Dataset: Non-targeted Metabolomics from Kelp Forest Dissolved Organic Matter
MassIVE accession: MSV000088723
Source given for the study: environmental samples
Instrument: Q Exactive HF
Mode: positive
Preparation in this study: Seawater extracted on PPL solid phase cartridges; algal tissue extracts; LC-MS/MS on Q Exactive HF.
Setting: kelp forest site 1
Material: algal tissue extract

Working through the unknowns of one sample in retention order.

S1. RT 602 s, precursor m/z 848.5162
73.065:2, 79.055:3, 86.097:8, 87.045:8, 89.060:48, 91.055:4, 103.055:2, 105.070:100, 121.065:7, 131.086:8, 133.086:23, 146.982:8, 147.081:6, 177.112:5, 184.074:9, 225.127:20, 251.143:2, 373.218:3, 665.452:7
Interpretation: Ion C46H74NO13+, likely [M+NH4]+ of C46H70O13; structure open. (p = 0.70).
Peaks: 87.045 C4H7O2+ | 105.070 C8H9+ | 121.065 C8H9O+ | 131.086 C10H11+ | 147.081 C10H11O+ | 225.127 C16H17O+
Possible structures for C46H70O13 [M+NH4]+ (probability): CC(OCCOCCOCCOCCOCCOCCOCCOCCOCCOCCOCCOCCOc1ccc(C(C)c2ccccc2)cc1)c1ccccc1 (in silico): 11% | other: 89%

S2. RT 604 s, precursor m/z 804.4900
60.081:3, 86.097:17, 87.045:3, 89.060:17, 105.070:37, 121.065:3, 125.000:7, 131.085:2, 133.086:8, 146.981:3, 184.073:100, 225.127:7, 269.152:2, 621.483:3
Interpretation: By mass alone: 133.086 C6H13O3+, 105.070 C8H9+, 89.060 C4H9O2+, 86.097 C5H12N+. Commonly read as 89.060 (polyethylene glycol unit), though other structures fit. Formula: undetermined. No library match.

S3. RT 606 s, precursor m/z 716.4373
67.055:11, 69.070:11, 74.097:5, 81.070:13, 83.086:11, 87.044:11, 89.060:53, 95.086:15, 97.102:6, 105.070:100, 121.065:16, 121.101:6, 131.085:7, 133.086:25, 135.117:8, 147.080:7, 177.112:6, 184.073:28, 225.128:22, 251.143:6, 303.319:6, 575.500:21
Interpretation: Ion formula probably C40H62NO10+. (p = 0.57).
Peaks: 67.055 C5H7+ | 69.070 C5H9+ | 81.070 C6H9+ | 83.086 C6H11+ | 87.044 C4H7O2+ | 95.086 C7H11+ | 97.102 C7H13+ | 105.070 C8H9+ | 121.065 C8H9O+ | 121.101 C9H13+ | 135.117 C10H15+ | 147.080 C10H11O+ | 184.073 C9H12O4+• | 225.128 C16H17O+
